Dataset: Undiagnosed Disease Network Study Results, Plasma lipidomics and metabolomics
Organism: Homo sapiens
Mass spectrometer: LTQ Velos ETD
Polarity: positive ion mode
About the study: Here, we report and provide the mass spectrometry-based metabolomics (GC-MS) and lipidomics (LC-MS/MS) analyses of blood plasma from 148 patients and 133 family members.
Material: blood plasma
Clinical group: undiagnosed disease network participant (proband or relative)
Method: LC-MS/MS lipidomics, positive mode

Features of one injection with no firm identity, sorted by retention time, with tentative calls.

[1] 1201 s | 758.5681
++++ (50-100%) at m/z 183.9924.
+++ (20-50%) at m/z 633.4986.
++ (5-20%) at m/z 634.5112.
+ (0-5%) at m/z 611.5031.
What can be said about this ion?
Best ion formula, uncertain: C42H81NO8P+. A better scan would help confirm this.
Fragment ions: 633.4986 C39H70O4P+; 183.9924 C7H5O4P+•

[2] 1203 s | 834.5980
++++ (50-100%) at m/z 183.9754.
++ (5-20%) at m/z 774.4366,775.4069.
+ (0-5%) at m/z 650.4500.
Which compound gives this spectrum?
Best ion formula, uncertain: C48H85NO8P+. A better scan would help confirm this.

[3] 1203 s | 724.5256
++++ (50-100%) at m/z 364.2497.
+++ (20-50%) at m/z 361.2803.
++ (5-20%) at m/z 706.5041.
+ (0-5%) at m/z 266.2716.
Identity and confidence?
Best ion formula, uncertain: C41H75NO7P+.

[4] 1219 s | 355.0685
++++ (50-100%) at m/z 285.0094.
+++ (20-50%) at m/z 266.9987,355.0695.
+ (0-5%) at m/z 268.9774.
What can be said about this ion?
Reads as siloxane background ion.

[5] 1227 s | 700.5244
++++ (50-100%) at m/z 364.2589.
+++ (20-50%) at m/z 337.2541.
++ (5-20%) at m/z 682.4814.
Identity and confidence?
Best ion formula, uncertain: C39H75NO7P+. Class: Glycerophospholipids. A better scan would help confirm this.
Fragment ions: 364.2589 C22H36O4+•

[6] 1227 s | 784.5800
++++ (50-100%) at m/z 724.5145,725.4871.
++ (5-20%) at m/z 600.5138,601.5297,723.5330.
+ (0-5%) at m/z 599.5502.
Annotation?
Best ion formula, uncertain: C44H83NO8P+. A better scan would help confirm this. Some main peaks are unassigned, so the spectrum may be mixed.

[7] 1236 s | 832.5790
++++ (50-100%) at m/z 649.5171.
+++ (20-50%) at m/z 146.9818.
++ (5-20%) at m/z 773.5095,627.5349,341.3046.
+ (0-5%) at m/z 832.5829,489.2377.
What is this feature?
Tentatively the lipid PC 38:4 (C46H84NO8P, [M+Na]+).
Fragment ions: 832.5829 C46H84NNaO8P+ precursor; 773.5095 C43H75NaO8P+; 627.5349 C41H71O4+; 489.2377 C25H39NaO6P+; 341.3046 C21H41O3+; 146.9818 C2H5NaO4P+

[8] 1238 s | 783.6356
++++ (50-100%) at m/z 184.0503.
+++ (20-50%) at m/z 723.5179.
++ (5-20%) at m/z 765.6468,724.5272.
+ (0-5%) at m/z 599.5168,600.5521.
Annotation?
Likely the lipid SM 40:3;O2 (C45H87N2O6P, [M+H]+). A better scan would help confirm this.
Fragment ions: 599.5168 C36H72O4P+

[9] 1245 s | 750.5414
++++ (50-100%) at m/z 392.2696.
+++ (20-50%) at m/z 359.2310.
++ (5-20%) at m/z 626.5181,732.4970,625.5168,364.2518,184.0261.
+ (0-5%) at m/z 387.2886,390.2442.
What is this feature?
Best ion formula, uncertain: C43H77NO7P+. Class: Glycerophospholipids.
Fragment ions: 387.2886 C25H39O3+

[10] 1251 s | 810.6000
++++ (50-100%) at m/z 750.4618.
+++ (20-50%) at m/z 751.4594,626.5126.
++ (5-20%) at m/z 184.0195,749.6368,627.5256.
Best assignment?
Best ion formula, uncertain: C46H85NO8P+. A better scan would help confirm this. Some main peaks are unassigned, so the spectrum may be mixed.

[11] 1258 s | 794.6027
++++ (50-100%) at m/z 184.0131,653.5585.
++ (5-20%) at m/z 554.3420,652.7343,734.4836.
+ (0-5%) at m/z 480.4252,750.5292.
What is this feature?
Tentatively the lipid PC 38:3 (C46H86NO8P, [M+H-H2O]+). A better scan would help confirm this.

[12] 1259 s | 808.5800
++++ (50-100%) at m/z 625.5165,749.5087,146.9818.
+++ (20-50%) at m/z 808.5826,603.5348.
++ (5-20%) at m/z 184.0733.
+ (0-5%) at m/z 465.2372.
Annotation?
Best ion formula, uncertain: C44H84NNaO8P+. Class: Glycerophospholipids.
Fragment ions: 808.5826 C44H84NNaO8P+ precursor; 749.5087 C41H75NaO8P+; 603.5348 C39H71O4+; 146.9818 C2H5NaO4P+

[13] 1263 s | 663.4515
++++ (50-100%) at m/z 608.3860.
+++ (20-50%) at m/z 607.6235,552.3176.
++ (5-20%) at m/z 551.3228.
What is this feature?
The ion is C42H64O4P+. A better scan would help confirm this. Some main peaks are unassigned, so the spectrum may be mixed.

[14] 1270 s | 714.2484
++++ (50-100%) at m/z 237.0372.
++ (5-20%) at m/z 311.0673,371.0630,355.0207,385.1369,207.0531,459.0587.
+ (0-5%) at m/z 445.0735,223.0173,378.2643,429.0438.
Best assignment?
Ranked ion formulas (unconfirmed): C37H41NNaO12+, score 0.12.

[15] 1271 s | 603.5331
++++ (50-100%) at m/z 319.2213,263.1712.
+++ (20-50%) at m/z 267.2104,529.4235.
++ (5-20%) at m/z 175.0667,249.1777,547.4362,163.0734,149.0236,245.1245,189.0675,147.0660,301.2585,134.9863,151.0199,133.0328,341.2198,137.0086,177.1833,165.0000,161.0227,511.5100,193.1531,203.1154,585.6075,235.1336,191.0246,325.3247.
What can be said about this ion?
Best ion formula, uncertain: C39H71O4+. A better scan would help confirm this. Some main peaks are unassigned, so the spectrum may be mixed.

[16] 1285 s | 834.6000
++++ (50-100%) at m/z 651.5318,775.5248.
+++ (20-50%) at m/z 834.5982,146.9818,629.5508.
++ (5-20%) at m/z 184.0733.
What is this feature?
Best ion formula, uncertain: C46H86NNaO8P+. Class: Glycerophospholipids.
Fragment ions: 834.5982 C46H86NNaO8P+ precursor; 775.5248 C43H77NaO8P+; 629.5508 C41H73O4+; 146.9818 C2H5NaO4P+

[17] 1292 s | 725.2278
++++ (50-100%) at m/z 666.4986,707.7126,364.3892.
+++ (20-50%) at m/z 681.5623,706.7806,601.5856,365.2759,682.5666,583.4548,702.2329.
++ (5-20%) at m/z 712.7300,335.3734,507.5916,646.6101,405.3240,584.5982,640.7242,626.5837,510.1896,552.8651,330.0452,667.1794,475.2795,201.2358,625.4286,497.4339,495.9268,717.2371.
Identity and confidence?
Best ion formula, uncertain: C33H41O18+. A better scan would help confirm this. Some main peaks are unassigned, so the spectrum may be mixed.

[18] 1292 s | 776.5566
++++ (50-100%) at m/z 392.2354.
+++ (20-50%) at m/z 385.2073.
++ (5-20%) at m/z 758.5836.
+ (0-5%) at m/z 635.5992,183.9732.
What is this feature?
Best ion formula, uncertain: C45H79NO7P+.

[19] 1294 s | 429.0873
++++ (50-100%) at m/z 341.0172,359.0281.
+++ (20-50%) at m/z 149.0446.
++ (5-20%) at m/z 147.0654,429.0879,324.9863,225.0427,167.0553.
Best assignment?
Reads as siloxane background ion.
